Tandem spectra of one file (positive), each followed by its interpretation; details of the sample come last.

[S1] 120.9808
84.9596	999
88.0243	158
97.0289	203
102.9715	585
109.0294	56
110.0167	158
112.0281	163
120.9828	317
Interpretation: Reads as inorganic or metal-containing ion. This scan alone may not settle the call. Estimated probability 0.75. Retention time: 4.4 min.

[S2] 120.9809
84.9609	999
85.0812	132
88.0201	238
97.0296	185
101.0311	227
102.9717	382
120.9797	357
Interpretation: Reads as inorganic or metal-containing ion. This scan alone may not settle the call. Estimated probability 0.77. Retention time: 4.5 min.

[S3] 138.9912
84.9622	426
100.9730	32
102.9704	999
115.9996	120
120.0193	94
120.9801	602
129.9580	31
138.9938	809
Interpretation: Reads as metal adduct ion. Estimated probability 0.56. Retention time: 4.5 min.

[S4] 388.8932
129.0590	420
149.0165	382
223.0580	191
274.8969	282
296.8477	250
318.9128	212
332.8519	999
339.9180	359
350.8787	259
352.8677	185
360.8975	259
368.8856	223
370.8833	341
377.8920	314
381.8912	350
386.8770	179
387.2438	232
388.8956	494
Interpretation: Neutral losses: H2O to 370.8833, HF to 368.8856, CO to 360.8975. No confident formula. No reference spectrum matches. Retention time: 4.6 min.

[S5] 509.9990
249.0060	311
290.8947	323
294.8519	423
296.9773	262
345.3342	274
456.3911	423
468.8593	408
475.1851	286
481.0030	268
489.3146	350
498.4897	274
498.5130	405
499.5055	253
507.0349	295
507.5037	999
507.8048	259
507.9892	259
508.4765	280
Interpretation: No confident formula. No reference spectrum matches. Retention time: 4.6 min.

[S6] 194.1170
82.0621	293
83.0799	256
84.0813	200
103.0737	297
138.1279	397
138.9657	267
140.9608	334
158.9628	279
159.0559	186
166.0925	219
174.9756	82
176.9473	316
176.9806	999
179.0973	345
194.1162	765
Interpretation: Tentative composition C11H16NO2+. This scan alone may not settle the call. Some main peaks are unassigned, so the spectrum may be mixed. Retention time: 4.7 min.

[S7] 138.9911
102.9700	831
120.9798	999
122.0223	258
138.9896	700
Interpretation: Probably not a sample metabolite as such: calcium adduct ion, CaCH7O5+. Estimated probability 0.79. Retention time: 5.1 min.

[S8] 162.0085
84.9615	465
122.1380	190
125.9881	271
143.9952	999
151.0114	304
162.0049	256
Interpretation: Reads as inorganic or metal-containing ion. This scan alone may not settle the call. Estimated probability 0.76. Retention time: 5.3 min.

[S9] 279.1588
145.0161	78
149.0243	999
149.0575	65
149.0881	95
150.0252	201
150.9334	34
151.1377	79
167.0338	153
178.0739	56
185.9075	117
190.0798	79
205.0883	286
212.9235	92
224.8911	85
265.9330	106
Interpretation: [M+H]+ of C16H22O4; a weak lead is Dibutyl phthalate, CCCCOC(=O)c1ccccc1C(=O)OCCCC or something close to it. Class: Benzene and substituted derivatives. This scan alone may not settle the call. Estimated probability 0.59. Retention time: 6.3 min.
Annotated peaks: 205.0883 C12H13O3+ (C4H10O lost) | 167.0338 C8H7O4+ | 149.0243 C8H5O3+
Chance of each structure for C16H22O4 [M+H]+: 31% Dibutyl phthalate, CCCCOC(=O)c1ccccc1C(=O)OCCCC | 3% Diisobutyl phthalate, CC(C)COC(=O)c1ccccc1C(=O)OCC(C)C | 66% something else

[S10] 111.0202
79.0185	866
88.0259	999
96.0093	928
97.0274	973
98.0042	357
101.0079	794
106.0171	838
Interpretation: Tentative composition C2H8O3P+. This scan alone may not settle the call. Some main peaks are unassigned, so the spectrum may be mixed. Retention time: 7.8 min.

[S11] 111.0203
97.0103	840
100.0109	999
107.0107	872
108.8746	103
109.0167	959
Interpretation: Tentative composition C2H8O3P+. Some main peaks are unassigned, so the spectrum may be mixed. Retention time: 8.0 min.

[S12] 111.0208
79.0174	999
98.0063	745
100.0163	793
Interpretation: Tentative composition C2H8O3P+. This scan alone may not settle the call. Some main peaks are unassigned, so the spectrum may be mixed. Retention time: 8.3 min.

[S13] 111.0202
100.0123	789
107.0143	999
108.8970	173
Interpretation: Tentative composition C2H8O3P+. This scan alone may not settle the call. Some main peaks are unassigned, so the spectrum may be mixed. Retention time: 8.3 min.

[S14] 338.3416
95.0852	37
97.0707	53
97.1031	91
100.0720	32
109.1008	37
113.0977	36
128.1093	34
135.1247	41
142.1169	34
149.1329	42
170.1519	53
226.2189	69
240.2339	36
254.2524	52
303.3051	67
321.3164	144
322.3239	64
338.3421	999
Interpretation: Likely the lipid FA 22:1 amide (C22H43NO, [M+H]+). Estimated probability 0.88. Retention time: 8.4 min.
Annotated peaks: 338.3421 precursor | 321.3164 C22H41O+ (NH3 lost) | 303.3051 C22H39+ (H2O + NH3 lost) | 240.2339 C15H30NO+ (C7H14 lost) | 226.2189 C14H28NO+ | 149.1329 C11H17+ | 113.0977 C7H13O+ | 109.1008 C8H13+ | 97.1031 C7H13+ | 95.0852 C7H11+

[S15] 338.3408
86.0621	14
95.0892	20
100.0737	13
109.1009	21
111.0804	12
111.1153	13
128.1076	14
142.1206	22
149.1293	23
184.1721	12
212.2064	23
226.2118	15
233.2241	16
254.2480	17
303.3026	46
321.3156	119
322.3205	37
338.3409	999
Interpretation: Likely the lipid FA 22:1 amide (C22H43NO, [M+H]+). Estimated probability 0.74. Retention time: 8.4 min.
Annotated peaks: 338.3409 precursor | 321.3156 C22H41O+ (NH3 lost) | 303.3026 C22H39+ (H2O + NH3 lost) | 254.2480 C16H32NO+ (C6H12 lost) | 128.1076 C7H14NO+ | 111.1153 C8H15+ | 111.0804 C7H11O+ | 109.1009 C8H13+

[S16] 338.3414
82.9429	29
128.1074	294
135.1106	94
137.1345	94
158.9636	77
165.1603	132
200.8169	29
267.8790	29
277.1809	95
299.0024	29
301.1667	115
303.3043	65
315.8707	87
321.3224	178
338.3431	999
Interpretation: The ion is C22H44NO+. This scan alone may not settle the call. Retention time: 8.5 min.

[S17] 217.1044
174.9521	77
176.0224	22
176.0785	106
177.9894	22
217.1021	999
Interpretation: Reads as inorganic or metal-containing ion. This scan alone may not settle the call. Estimated probability 0.76. Retention time: 8.5 min.

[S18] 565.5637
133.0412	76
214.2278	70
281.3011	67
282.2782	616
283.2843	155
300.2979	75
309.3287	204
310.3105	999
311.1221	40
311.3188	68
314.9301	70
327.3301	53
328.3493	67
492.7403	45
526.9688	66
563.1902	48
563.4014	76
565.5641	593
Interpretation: [M+H]+ of C36H72N2O2; a weak lead is N-[2-(hexadecanoylamino)ethyl]octadecanamide, CCCCCCCCCCCCCCCCCC(=O)NCCNC(=O)CCCCCCCCCCCCCCC or something close to it. Estimated probability 0.62. Retention time: 8.6 min.
Annotated peaks: 565.5641 precursor | 310.3105 C20H40NO+ | 309.3287 C20H41N2+ | 282.2782 C18H36NO+
Chance of each structure for C36H72N2O2 [M+H]+: 62% N-[2-(hexadecanoylamino)ethyl]octadecanamide, CCCCCCCCCCCCCCCCCC(=O)NCCNC(=O)CCCCCCCCCCCCCCC | 38% something else

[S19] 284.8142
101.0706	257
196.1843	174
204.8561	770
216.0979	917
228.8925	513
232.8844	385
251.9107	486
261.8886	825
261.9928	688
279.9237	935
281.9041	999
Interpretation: Neutral losses: SO3 to 204.8561. No confident formula. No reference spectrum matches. Retention time: 8.8 min.

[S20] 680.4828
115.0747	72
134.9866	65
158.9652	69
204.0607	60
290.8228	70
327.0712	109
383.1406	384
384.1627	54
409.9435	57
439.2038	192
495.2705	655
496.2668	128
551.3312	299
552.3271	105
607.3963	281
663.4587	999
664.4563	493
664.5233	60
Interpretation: Tentative composition C42H67NO4P+. Estimated probability 0.83. Retention time: 9.0 min.
Annotated peaks: 664.4563 C41H63NO4P+ (CH4 lost) | 663.4587 C42H64O4P+ (NH3 lost) | 607.3963 C38H56O4P+ (C4H11N lost) | 552.3271 C33H47NO4P+ | 551.3312 C34H48O4P+ | 496.2668 C29H39NO4P+ | 495.2705 C30H40O4P+ | 439.2038 C26H32O4P+ | 383.1406 C22H24O4P+

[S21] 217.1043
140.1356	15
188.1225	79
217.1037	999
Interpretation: Reads as inorganic or metal-containing ion. This scan alone may not settle the call. Estimated probability 0.77. Retention time: 9.0 min.

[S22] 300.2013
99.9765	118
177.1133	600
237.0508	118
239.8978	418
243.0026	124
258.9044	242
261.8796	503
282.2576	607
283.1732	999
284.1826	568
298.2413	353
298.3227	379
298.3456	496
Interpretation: Tentative composition C12H30NO7+. This scan alone may not settle the call. Some main peaks are unassigned, so the spectrum may be mixed. Retention time: 9.0 min.

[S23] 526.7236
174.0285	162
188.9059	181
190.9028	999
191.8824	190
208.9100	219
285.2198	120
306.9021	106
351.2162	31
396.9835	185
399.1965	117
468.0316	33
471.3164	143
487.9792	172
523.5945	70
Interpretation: Reads as inorganic or metal-containing ion. This scan alone may not settle the call. Estimated probability 0.70. Retention time: 9.1 min.

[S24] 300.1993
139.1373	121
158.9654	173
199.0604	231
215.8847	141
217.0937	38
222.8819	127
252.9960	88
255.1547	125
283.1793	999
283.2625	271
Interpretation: Tentative composition C19H26NO2+. This scan alone may not settle the call. Some main peaks are unassigned, so the spectrum may be mixed. Retention time: 9.1 min.

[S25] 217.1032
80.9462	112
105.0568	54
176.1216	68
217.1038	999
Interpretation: Reads as inorganic or metal-containing ion. This scan alone may not settle the call. Estimated probability 0.78. Retention time: 9.1 min.

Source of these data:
Acquired on: maXis
Study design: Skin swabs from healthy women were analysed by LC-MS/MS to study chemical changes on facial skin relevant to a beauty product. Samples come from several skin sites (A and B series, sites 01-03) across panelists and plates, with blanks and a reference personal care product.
Run type: pooled QC
Method: C18 reverse phase, ESI positive, maXis
Project: Shiseido skin samples
